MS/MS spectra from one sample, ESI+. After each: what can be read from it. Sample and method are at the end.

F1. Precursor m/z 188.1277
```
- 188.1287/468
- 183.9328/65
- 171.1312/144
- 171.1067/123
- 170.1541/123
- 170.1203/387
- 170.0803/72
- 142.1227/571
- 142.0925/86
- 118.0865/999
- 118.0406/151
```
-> Losses from the precursor: CH2O2 to 142.1227. Ion C9H18NO3+, likely [M+H]+ of C9H17NO3; structure open. Likely class: Carboxylic acids and derivatives. This scan alone may not settle the call. It comes off at 2.7 min.

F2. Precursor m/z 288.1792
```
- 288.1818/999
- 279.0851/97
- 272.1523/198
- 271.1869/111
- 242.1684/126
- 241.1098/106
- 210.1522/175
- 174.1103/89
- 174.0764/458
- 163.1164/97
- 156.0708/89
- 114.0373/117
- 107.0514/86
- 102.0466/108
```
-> Composition C14H26NO5+; not identified further. This scan alone may not settle the call. It comes off at 2.7 min.

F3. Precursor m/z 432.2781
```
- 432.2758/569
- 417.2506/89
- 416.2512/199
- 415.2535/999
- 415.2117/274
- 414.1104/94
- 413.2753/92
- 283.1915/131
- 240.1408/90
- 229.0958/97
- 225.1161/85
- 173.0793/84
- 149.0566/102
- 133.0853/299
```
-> Losses from the precursor: NH3 to 415.2535. [M+NH4]+ of C18H38O10, probably Nonaethylene glycol, OCCOCCOCCOCCOCCOCCOCCOCCOCCO. Likely class: Organooxygen compounds. This scan alone may not settle the call. It comes off at 2.6 min.
Chance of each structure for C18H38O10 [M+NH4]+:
Nonaethylene glycol, OCCOCCOCCOCCOCCOCCOCCOCCOCCO, p=0.78
other, p=0.22

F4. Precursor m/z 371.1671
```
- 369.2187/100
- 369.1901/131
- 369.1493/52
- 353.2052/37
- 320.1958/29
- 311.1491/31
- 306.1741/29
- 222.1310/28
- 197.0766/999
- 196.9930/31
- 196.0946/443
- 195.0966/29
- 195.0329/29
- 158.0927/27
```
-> [2M+Na]+ of C8H14O4; best candidate, uncertain: Suberic acid, O=C(O)CCCCCCC(=O)O. This ion alone may not settle the call. It comes off at 2.6 min.

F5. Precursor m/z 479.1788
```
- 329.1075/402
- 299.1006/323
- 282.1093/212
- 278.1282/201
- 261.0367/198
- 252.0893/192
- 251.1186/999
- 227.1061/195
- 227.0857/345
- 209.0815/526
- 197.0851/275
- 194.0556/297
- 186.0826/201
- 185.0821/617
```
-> Composition C20H31O13+; not identified further. This scan alone may not settle the call. It comes off at 2.3 min.

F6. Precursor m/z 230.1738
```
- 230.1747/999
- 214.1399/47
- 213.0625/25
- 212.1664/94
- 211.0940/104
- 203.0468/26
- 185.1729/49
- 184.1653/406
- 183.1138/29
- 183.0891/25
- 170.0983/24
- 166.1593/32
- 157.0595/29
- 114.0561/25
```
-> Ion C12H24NO3+, likely [M+H]+ of C12H23NO3; structure open. It comes off at 2.5 min.

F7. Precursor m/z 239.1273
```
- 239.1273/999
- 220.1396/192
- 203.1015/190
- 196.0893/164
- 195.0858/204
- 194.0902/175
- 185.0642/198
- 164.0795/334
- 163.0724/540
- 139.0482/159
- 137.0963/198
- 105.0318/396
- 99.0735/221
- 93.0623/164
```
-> Best ion formula, uncertain: C13H19O4+. This scan alone may not settle the call. Some main peaks are unassigned, so the spectrum may be mixed. It comes off at 2.4 min.

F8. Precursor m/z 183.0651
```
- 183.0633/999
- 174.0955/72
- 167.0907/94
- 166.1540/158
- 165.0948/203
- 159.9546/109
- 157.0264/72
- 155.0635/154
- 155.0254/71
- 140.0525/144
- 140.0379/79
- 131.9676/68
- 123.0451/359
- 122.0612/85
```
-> Losses from the precursor: C2H4O2 to 123.0451. Best ion formula, uncertain: C9H11O4+. It comes off at 2.6 min.

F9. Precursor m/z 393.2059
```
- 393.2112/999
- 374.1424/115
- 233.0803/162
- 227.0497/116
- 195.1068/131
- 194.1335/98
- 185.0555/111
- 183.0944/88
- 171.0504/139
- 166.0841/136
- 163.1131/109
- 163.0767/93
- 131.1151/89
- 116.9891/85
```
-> Best ion formula, uncertain: C16H34NaO9+. This ion alone may not settle the call. It comes off at 2.5 min.

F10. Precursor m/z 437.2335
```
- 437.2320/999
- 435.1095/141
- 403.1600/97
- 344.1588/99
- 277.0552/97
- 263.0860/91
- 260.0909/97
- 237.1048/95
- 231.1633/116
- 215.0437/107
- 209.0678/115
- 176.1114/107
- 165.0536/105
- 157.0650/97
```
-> Composition C18H38NaO10+; not identified further. This ion alone may not settle the call. It comes off at 2.6 min.

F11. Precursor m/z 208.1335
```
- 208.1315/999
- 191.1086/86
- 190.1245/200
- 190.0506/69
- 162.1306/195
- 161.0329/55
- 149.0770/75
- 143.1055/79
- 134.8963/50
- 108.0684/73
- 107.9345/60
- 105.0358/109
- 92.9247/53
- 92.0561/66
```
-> Losses from the precursor: NH3 to 191.1086, H2O to 190.1245. Best ion formula, uncertain: C12H18NO2+. It comes off at 2.3 min.

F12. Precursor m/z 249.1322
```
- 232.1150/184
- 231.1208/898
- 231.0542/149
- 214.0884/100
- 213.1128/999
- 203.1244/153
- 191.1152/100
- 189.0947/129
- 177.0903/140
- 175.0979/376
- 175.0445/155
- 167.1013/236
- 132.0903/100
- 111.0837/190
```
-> Losses from the precursor: H2O to 231.1208, 2 H2O to 213.1128. A weak lead: MG 8:1;O2, C11H20O6, [M+H]+. This scan alone may not settle the call. It comes off at 2.6 min.

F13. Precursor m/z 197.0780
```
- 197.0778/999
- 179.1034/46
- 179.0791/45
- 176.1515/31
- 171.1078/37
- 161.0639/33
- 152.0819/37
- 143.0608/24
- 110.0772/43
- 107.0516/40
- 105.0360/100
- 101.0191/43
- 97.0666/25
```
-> Composition C8H14NaO4+; not identified further. This ion alone may not settle the call. It comes off at 2.6 min.

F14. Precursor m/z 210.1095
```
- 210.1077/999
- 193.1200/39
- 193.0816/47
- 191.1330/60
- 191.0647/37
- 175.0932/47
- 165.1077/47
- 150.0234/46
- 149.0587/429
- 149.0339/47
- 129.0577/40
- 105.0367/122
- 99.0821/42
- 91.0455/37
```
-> Ion C9H17NNaO3+, likely [M+Na]+ of C9H17NO3; structure open. This ion alone may not settle the call. It comes off at 2.5 min.

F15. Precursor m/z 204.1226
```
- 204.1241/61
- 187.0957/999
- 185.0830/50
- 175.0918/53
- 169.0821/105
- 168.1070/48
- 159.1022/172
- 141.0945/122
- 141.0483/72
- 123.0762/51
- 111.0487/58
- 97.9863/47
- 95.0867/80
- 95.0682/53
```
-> Losses from the precursor: NH3 to 187.0957, CH3NO to 159.1022. Best ion formula, uncertain: C9H18NO4+. It comes off at 2.4 min.

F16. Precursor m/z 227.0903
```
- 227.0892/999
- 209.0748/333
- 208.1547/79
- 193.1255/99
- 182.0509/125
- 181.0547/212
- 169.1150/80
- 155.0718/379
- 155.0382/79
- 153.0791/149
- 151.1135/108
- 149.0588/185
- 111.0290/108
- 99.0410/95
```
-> Best ion formula, uncertain: C11H15O5+. This scan alone may not settle the call. It comes off at 2.4 min.

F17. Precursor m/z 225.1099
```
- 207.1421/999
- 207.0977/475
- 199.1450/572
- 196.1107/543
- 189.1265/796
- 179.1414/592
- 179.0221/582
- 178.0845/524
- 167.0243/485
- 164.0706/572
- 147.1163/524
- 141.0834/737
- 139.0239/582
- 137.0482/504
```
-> No formula scored well. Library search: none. It comes off at 2.6 min.

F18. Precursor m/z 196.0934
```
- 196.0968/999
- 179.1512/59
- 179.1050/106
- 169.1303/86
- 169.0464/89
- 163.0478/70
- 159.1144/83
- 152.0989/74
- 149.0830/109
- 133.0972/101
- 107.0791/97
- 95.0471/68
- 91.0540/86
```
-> Best ion formula, uncertain: C8H15NNaO3+. This ion alone may not settle the call. It comes off at 2.7 min.

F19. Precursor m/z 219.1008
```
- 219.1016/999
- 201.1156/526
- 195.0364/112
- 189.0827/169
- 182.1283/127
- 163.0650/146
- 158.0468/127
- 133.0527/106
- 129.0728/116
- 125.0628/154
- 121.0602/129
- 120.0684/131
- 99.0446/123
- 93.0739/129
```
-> Best ion formula, uncertain: C13H15O3+. This scan alone may not settle the call. Some main peaks are unassigned, so the spectrum may be mixed. It comes off at 2.7 min.

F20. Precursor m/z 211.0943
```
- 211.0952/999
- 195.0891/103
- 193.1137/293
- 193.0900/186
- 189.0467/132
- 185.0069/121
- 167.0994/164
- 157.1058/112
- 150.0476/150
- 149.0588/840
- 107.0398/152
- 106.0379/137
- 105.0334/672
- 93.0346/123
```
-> [M+H]+ of C11H14O4, probably 2-(2-Hydroxyethoxy)ethyl benzoate, O=C(OCCOCCO)c1ccccc1. Likely class: Benzene and substituted derivatives. This scan alone may not settle the call. It comes off at 2.4 min.
Chance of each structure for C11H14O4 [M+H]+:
2-(2-Hydroxyethoxy)ethyl benzoate, O=C(OCCOCCO)c1ccccc1, p=0.71
other, p=0.29

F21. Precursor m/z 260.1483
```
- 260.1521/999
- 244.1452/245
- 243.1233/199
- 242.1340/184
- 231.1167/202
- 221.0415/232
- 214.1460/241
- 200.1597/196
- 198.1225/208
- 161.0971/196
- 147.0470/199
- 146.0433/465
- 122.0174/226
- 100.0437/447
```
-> Losses from the precursor: NH3 to 243.1233. Best ion formula, uncertain: C12H22NO5+. It comes off at 2.3 min.

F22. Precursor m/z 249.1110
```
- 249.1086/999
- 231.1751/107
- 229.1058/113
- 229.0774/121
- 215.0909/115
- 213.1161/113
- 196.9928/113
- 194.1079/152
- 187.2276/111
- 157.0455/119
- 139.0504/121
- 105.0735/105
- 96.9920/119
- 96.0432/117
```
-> Losses from the precursor: HF to 229.1058. No formula scored well. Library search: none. It comes off at 2.5 min.

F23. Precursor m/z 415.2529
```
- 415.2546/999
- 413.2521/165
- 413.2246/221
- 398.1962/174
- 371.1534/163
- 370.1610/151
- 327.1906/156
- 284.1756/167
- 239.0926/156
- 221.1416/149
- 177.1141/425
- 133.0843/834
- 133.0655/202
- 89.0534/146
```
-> Best ion formula, uncertain: C18H39O10+. This scan alone may not settle the call. Some main peaks are unassigned, so the spectrum may be mixed. It comes off at 2.6 min.

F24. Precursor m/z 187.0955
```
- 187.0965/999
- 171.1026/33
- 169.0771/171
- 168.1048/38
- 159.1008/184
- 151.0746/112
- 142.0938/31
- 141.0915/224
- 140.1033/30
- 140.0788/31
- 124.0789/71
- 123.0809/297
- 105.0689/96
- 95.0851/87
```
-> Losses from the precursor: CO to 159.1008, 2 H2O to 151.0746, CH2O2 to 141.0915, CH2O2 + H2O to 123.0809. Ion C9H15O4+, likely [M+H]+ of C9H14O4; structure open. It comes off at 2.4 min.

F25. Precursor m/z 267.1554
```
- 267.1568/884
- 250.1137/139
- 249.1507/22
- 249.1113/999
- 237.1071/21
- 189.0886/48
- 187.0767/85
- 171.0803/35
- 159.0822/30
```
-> Best ion formula, uncertain: C15H23O4+. This scan alone may not settle the call. Some main peaks are unassigned, so the spectrum may be mixed. It comes off at 2.7 min.

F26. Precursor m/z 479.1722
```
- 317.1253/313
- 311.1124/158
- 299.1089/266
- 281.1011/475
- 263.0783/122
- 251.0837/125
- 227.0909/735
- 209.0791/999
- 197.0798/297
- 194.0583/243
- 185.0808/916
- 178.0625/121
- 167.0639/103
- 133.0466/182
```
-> Losses from the precursor: C6H12O6 to 299.1089. [M+H]+ of C20H30O13; probably Kelampayoside A, COc1cc(OC2OC(COC3OCC(O)(CO)C3O)C(O)C(O)C2O)cc(OC)c1OC or a near isomer. It comes off at 2.2 min.
Chance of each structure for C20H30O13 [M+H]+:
Kelampayoside A, COc1cc(OC2OC(COC3OCC(O)(CO)C3O)C(O)C(O)C2O)cc(OC)c1OC, p=0.23
COc1cc(OC2OC(COC3OCC(O)C(O)C3O)C(O)C(O)C2O)cc(OC)c1OC, p=0.03
other, p=0.74

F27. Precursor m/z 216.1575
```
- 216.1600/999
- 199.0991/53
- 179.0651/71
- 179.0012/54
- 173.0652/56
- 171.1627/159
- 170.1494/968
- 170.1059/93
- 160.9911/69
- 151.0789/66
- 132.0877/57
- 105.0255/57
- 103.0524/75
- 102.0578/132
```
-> Composition C11H22NO3+; not identified further. This scan alone may not settle the call. It comes off at 2.3 min.

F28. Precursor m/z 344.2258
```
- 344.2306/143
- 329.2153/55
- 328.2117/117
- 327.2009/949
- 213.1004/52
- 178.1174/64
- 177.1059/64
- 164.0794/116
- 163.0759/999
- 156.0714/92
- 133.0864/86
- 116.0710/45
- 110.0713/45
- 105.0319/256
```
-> Losses from the precursor: NH3 to 327.2009. [M+NH4]+ of C14H30O8, probably heptaethylene glycol, OCCOCCOCCOCCOCCOCCOCCO. This scan alone may not settle the call. It comes off at 2.3 min.
Chance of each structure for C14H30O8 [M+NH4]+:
heptaethylene glycol, OCCOCCOCCOCCOCCOCCOCCO, p=0.86
other, p=0.14

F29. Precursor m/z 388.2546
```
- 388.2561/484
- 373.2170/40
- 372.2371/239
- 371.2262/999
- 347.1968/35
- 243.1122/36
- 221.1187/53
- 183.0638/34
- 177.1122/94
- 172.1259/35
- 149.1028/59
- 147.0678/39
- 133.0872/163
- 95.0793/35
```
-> Losses from the precursor: NH3 to 371.2262. [M+NH4]+ of C16H34O9, probably Octaethylene glycol, OCCOCCOCCOCCOCCOCCOCCOCCO. Likely class: Organooxygen compounds. This scan alone may not settle the call. It comes off at 2.4 min.
Chance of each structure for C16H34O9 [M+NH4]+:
Octaethylene glycol, OCCOCCOCCOCCOCCOCCOCCOCCO, p=0.81
other, p=0.19

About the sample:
Source given for the study: environmental samples
Mass spectrometer: maXis
Method: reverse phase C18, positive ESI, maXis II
Treatment: cadaver decomposition
Setting: semi-arid steppe facility
Material: soil swab near human cadaver
Dataset: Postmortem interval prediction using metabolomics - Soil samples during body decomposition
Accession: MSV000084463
